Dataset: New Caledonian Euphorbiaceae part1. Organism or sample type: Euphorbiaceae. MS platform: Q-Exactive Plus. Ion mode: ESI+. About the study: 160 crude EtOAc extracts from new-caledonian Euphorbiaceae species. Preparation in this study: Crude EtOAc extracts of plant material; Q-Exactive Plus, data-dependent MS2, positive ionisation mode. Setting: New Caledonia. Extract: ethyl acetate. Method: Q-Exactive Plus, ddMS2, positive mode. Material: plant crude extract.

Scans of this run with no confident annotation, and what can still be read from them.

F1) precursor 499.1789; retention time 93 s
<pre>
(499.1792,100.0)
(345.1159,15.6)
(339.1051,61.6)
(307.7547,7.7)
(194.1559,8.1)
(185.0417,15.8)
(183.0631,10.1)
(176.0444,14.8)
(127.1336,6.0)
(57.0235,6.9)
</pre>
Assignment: Unassigned.

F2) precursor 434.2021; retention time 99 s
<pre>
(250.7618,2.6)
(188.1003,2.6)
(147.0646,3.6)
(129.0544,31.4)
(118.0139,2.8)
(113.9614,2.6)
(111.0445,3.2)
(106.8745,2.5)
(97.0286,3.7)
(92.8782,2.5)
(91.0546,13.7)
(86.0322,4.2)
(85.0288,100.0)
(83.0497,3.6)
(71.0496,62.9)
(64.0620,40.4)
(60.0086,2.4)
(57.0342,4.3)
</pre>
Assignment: Small ions: 91.0546 C7H7+, 85.0288 C4H5O2+, 71.0496 C4H7O+.

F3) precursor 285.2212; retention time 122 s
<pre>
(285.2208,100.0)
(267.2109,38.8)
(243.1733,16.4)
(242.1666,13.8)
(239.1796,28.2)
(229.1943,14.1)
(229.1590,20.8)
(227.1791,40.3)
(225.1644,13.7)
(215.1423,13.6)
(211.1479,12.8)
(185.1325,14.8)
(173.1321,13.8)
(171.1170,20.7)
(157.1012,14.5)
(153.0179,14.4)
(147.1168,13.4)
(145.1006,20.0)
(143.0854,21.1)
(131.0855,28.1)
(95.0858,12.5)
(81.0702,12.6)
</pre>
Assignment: Small ions: 173.1321 C13H17+, 171.1170 C13H15+, 157.1012 C12H13+, 143.0854 C11H11+, 131.0855 C10H11+, 95.0858 C7H11+, 81.0702 C6H9+.
